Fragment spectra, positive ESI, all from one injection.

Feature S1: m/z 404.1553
217.087, 0.27 C13H13O3+ | 259.097, 0.28 C15H15O4+ | 263.092, 0.34 C14H15O5+ | 277.107, 0.46 C15H17O5+ | 287.092, 0.28 C16H15O5+ | 291.087, 0.26 C15H15O6+ | 305.102, 0.64 C16H17O6+ | 305.138, 0.29 | 309.097, 0.34 C15H17O7+ | 323.113, 0.93 C16H19O7+ | 333.097, 0.43 | 333.134, 0.31 | 341.122, 0.37 | 351.107, 0.92 | 351.145, 0.33 | 369.118, 1.00 | 387.124, 0.29 | 404.161, 0.36 C17H26NO10+ (precursor)
Interpretation: Likely formula C17H22O10 ([M+NH4]+, ion C17H26NO10+). Estimated probability 0.92. Retention 3.4 min.

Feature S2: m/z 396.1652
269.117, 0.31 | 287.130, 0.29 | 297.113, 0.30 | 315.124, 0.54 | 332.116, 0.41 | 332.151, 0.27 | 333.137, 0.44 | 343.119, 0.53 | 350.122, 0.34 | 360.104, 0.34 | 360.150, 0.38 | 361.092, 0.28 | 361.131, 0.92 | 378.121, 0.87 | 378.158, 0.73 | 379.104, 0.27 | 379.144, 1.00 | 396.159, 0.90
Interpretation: Mass differences fit CH2O2 + H2O to 332.151. No formula scored well. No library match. Retention 3.4 min.

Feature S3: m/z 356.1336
231.102, 0.30 C14H15O3+ | 247.097, 0.33 C14H15O4+ | 257.117, 0.30 | 275.092, 0.52 C15H15O5+ | 275.128, 0.56 | 278.104, 0.34 C14H16NO5+ | 292.120, 0.36 C15H18NO5+ | 293.103, 0.65 C15H17O6+ | 303.087, 0.37 C16H15O6+ | 303.124, 0.48 | 310.130, 0.34 C15H20NO6+ | 320.115, 0.34 C16H18NO6+ | 321.097, 0.79 C16H17O7+ | 321.134, 1.00 | 338.125, 0.70 C16H20NO7+ | 339.108, 0.79 C16H19O8+ | 339.146, 0.87 | 356.136, 0.48 C16H22NO8+ (precursor)
Interpretation: Composition C16H22NO8+; not identified further. Estimated probability 0.94. Retention 3.5 min.

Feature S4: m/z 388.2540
87.045, 0.04 C4H7O2+ | 89.060, 1.00 C4H9O2+ (piece *CCOCCO) | 133.086, 0.68 C6H13O3+ (piece *CCOCCOCCO) | 177.112, 0.17 C8H17O4+ (piece *CCOCCOCCOCCO) | 289.107, 0.05 | 307.117, 0.07 | 325.128, 0.04 | 335.112, 0.07 | 353.122, 0.10 | 371.228, 0.22 C16H35O9+
Interpretation: [M+NH4]+ of C16H34O9, probably Octaethylene glycol, OCCOCCOCCOCCOCCOCCOCCOCCO. Estimated probability 0.88. Retention 3.5 min.
Possible structures for C16H34O9 [M+NH4]+ (probability): 88% Octaethylene glycol, OCCOCCOCCOCCOCCOCCOCCOCCO; 12% other

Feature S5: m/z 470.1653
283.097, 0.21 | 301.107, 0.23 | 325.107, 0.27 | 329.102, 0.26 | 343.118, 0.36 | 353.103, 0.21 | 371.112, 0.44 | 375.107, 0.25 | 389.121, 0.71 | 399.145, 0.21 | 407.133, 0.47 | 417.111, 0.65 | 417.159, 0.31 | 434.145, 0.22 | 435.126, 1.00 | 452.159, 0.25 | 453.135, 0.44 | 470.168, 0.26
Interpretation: Best ion formula, uncertain: C21H28NO11+. Retention 3.5 min.

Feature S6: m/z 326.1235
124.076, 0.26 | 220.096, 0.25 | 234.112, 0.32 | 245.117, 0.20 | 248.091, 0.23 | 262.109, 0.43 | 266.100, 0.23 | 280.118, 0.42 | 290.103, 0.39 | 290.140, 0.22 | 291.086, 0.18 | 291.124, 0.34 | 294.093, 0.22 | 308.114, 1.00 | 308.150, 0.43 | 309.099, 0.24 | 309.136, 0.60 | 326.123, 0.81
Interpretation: Likely formula C15H19NO7 ([M+H]+, ion C15H20NO7+). Retention 3.5 min.

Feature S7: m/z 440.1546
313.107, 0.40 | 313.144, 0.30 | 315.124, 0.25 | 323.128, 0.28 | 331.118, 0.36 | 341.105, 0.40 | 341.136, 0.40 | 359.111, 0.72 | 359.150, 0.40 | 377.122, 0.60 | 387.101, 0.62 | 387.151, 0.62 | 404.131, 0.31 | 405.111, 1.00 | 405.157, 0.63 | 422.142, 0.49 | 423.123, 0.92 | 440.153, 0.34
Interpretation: No formula scored well. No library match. Retention 3.6 min.

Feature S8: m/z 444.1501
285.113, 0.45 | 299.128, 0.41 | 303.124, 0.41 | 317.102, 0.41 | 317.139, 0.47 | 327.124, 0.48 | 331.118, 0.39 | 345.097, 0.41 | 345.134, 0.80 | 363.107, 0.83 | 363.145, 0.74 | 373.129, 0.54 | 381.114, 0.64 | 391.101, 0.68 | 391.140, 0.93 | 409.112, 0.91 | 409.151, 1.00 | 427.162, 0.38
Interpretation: Composition C19H26NO11+; not identified further. Retention 3.7 min.

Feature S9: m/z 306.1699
96.081, 0.12 C6H10N+ | 119.086, 0.02 C9H11+ | 143.085, 0.02 C11H11+ | 173.060, 0.02 C11H9O2+ | 177.091, 0.01 C11H13O2+ | 191.069, 0.02 | 205.086, 0.03 | 214.086, 0.03 | 228.104, 0.02 | 228.138, 0.08 C15H18NO+ | 256.133, 0.11 | 260.131, 0.01 | 260.165, 0.06 C16H22NO2+ | 274.144, 0.19 C16H20NO3+ | 288.089, 0.02 | 288.125, 0.03 | 288.160, 0.16 C17H22NO3+ | 306.170, 1.00 C17H24NO4+ (precursor)
Interpretation: Likely formula C17H23NO4 ([M+H]+, ion C17H24NO4+). Estimated probability 0.89. Retention 3.7 min.

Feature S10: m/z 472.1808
257.117, 0.26 | 285.112, 0.26 | 299.092, 0.27 | 313.108, 0.37 C18H17O5+ | 327.124, 0.36 C19H19O5+ | 331.118, 0.32 C18H19O6+ | 345.134, 0.35 C19H21O6+ | 355.118, 0.30 C20H19O6+ | 359.114, 0.35 C19H19O7+ | 373.129, 0.64 C20H21O7+ | 391.100, 0.30 | 391.141, 0.73 C20H23O8+ | 401.123, 0.44 | 409.156, 0.41 | 419.135, 0.89 C21H23O9+ | 437.149, 1.00 | 455.166, 0.32 | 472.178, 0.38 C21H30NO11+ (precursor)
Interpretation: Composition C21H30NO11+; not identified further. Estimated probability 1.00. Retention 3.7 min.

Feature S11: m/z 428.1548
257.118, 0.26 C16H17O3+ | 273.113, 0.23 C16H17O4+ | 301.108, 0.33 C17H17O5+ | 315.124, 0.23 C18H19O5+ | 319.118, 0.31 C17H19O6+ | 329.102, 0.36 C18H17O6+ | 329.139, 0.39 | 333.098, 0.25 C17H17O7+ | 347.113, 0.60 C18H19O7+ | 347.150, 0.44 | 357.134, 0.30 | 365.124, 0.52 C18H21O8+ | 375.107, 0.57 | 375.146, 0.58 | 393.118, 1.00 C19H21O9+ | 393.157, 0.60 | 411.123, 0.59 | 428.152, 0.40 C19H26NO10+ (precursor)
Interpretation: Likely formula C19H22O10 ([M+NH4]+, ion C19H26NO10+). Estimated probability 0.89. Retention 3.8 min.

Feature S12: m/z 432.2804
87.045, 0.05 C4H7O2+ | 89.060, 1.00 C4H9O2+ | 133.086, 0.67 C6H13O3+ | 177.112, 0.17 C8H17O4+ | 351.106, 0.05 | 379.138, 0.05 | 397.111, 0.06 | 415.254, 0.16
Interpretation: Likely Nonaethylene glycol, OCCOCCOCCOCCOCCOCCOCCOCCOCCO or a close isomer (C18H38O10, [M+NH4]+). Estimated probability 0.85. Retention 3.8 min.
Possible structures for C18H38O10 [M+NH4]+ (probability): 47% Nonaethylene glycol, OCCOCCOCCOCCOCCOCCOCCOCCOCCO; 53% other

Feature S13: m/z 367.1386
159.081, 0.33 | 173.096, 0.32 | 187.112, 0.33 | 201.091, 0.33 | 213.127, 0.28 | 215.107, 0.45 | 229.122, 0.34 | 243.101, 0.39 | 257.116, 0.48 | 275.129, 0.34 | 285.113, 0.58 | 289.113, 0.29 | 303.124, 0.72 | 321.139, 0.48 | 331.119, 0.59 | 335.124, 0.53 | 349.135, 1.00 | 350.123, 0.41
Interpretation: Mass differences fit 2 H2O to 331.119, CH2O2 + H2O to 303.124. No formula scored well. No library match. Retention 3.8 min.

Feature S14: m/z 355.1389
159.081, 0.38 C11H11O+ | 185.096, 0.37 C13H13O+ | 189.091, 0.47 C12H13O2+ | 203.107, 0.56 C13H15O2+ | 217.086, 0.52 C13H13O3+ | 217.122, 0.47 | 227.107, 0.40 C15H15O2+ | 231.101, 0.61 | 245.117, 0.54 | 263.127, 0.38 | 273.112, 0.65 C16H17O4+ | 291.124, 0.81 C16H19O5+ | 292.119, 0.38 | 301.107, 0.44 C17H17O5+ | 309.137, 0.42 | 319.119, 0.82 C17H19O6+ | 337.132, 1.00 | 338.125, 0.70
Interpretation: Likely formula C17H22O8 ([M+H]+, ion C17H23O8+). Estimated probability 0.91. Retention 3.8 min.

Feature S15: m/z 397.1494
199.112, 0.47 C14H15O+ | 215.106, 0.48 | 227.107, 0.54 C15H15O2+ | 245.117, 0.44 | 255.102, 0.51 C16H15O3+ | 269.117, 0.52 C17H17O3+ | 273.113, 0.50 C16H17O4+ | 287.128, 0.66 C17H19O4+ | 301.108, 0.47 C17H17O5+ | 315.123, 0.89 C18H19O5+ | 319.121, 0.45 | 333.135, 0.73 C18H21O6+ | 351.147, 0.55 | 361.129, 0.79 C19H21O7+ | 362.126, 0.48 | 379.144, 0.98 | 380.133, 0.73 | 397.152, 1.00 C19H25O9+ (precursor)
Interpretation: Likely formula C19H24O9 ([M+H]+, ion C19H25O9+). Estimated probability 0.96. Retention 3.9 min.

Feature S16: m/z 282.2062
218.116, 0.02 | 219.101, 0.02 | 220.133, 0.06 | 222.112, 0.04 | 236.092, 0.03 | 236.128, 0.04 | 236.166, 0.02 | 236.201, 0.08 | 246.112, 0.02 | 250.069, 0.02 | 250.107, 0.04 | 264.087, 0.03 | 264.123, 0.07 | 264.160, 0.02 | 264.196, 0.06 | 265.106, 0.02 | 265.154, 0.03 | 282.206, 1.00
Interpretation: Best ion formula, uncertain: C16H28NO3+. Retention 3.9 min.

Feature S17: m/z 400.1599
229.122, 0.21 C15H17O2+ | 231.102, 0.23 C14H15O3+ | 259.097, 0.24 C15H15O4+ | 273.112, 0.36 C16H17O4+ | 287.092, 0.20 C16H15O5+ | 291.123, 0.23 C16H19O5+ | 301.107, 0.45 C17H17O5+ | 301.143, 0.23 | 305.102, 0.21 C16H17O6+ | 319.118, 0.71 C17H19O6+ | 319.154, 0.26 | 329.102, 0.24 C18H17O6+ | 337.129, 0.55 C17H21O7+ | 347.113, 0.63 C18H19O7+ | 347.150, 0.34 | 365.123, 1.00 | 365.161, 0.36 | 383.132, 0.57
Interpretation: Likely formula C18H22O9 ([M+NH4]+, ion C18H26NO9+). Estimated probability 0.99. Retention 3.9 min.

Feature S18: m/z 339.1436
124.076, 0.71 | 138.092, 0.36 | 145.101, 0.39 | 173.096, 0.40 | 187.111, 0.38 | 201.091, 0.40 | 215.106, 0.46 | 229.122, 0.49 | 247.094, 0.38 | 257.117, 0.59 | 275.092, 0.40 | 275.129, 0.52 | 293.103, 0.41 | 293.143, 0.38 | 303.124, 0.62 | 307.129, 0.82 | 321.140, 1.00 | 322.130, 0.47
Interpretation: Mass differences fit 2 H2O to 303.124, C2H6O to 293.103, CH2O2 + H2O to 275.129. Low-mass fragments fit 138.092 C8H12NO+, 124.076 C7H10NO+. No formula scored well. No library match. Retention 4.0 min.

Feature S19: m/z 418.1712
217.086, 0.24 C13H13O3+ | 231.101, 0.30 | 259.097, 0.28 C15H15O4+ | 273.113, 0.26 C16H17O4+ | 277.108, 0.34 C15H17O5+ | 291.123, 0.37 C16H19O5+ | 301.107, 0.25 C17H17O5+ | 305.102, 0.35 C16H17O6+ | 309.134, 0.23 C16H21O6+ | 319.118, 0.66 C17H19O6+ | 323.113, 0.47 C16H19O7+ | 337.128, 0.80 C17H21O7+ | 347.113, 0.44 C18H19O7+ | 351.107, 0.27 | 355.139, 0.39 | 365.123, 0.84 | 383.133, 1.00 | 401.142, 0.24
Interpretation: Likely formula C18H24O10 ([M+NH4]+, ion C18H28NO10+). Estimated probability 0.95. Retention 4.0 min.

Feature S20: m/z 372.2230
87.045, 0.08 C4H7O2+ | 89.060, 0.28 C4H9O2+ | 117.055, 1.00 C5H9O3+ | 133.086, 0.22 C6H13O3+ | 161.082, 0.09 C7H13O4+ | 231.102, 0.07 | 245.117, 0.10 | 273.115, 0.11 | 277.111, 0.06 | 291.126, 0.17 | 301.111, 0.06 | 309.137, 0.12 | 319.122, 0.17 | 319.158, 0.06 | 337.133, 0.28 | 355.144, 0.16 | 355.201, 0.09 | 372.222, 0.24 C15H34NO9+ (precursor)
Interpretation: Tentatively COC(=O)COCCOCCOCCOCCOCCOCCO or a related isomer (C15H30O9, [M+NH4]+). Class: Carboxylic acids and derivatives. Estimated probability 0.51. Retention 4.1 min.
Possible structures for C15H30O9 [M+NH4]+ (probability): 17% COC(=O)COCCOCCOCCOCCOCCOCCO; 4% O=C(O)CCOCCOCCOCCOCCOCCOCCO; 79% other

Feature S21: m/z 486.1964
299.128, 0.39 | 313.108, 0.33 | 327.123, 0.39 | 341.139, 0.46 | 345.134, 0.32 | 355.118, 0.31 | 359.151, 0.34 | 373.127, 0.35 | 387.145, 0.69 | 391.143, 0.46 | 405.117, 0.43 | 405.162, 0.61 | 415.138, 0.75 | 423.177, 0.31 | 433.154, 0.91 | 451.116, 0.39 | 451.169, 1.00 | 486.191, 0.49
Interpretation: Likely formula C22H28O11 ([M+NH4]+, ion C22H32NO11+). Retention 4.1 min.

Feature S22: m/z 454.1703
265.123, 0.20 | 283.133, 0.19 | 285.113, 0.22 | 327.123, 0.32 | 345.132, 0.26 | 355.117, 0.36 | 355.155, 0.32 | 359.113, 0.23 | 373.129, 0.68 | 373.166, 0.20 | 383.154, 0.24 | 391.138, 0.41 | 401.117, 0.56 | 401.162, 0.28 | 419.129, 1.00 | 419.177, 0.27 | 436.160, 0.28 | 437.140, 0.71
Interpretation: Best ion formula, uncertain: C21H28NO10+. A better scan would help confirm this. Retention 4.2 min.

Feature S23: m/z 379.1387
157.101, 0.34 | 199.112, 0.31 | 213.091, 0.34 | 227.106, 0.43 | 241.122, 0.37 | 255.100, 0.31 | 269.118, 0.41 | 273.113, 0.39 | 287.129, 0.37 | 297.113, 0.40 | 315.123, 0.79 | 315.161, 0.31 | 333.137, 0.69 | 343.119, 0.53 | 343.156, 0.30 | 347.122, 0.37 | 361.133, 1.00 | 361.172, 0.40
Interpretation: Mass differences fit 2 H2O to 343.119, CH2O2 + H2O to 315.123. No formula scored well. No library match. Retention 4.2 min.

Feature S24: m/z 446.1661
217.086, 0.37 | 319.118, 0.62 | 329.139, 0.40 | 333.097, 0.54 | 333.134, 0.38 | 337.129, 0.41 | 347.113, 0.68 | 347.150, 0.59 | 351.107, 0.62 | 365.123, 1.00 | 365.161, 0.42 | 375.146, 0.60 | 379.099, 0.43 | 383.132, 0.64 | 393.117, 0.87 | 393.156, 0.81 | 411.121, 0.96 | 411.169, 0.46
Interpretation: Best ion formula, uncertain: C19H28NO11+. Retention 4.2 min.

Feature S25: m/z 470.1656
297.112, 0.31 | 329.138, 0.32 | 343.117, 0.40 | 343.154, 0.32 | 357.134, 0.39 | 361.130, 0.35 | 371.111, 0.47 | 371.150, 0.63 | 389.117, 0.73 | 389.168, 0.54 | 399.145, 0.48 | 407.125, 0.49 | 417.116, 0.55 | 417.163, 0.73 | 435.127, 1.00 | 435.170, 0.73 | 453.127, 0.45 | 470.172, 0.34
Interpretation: Best ion formula, uncertain: C21H28NO11+. Retention 4.2 min.

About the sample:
Source given for the study: environmental samples
Acquired on: Q Exactive
Preparation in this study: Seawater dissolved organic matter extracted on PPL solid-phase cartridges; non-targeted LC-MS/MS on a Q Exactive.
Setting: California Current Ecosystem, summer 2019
Extract: PPL solid-phase extraction
Material: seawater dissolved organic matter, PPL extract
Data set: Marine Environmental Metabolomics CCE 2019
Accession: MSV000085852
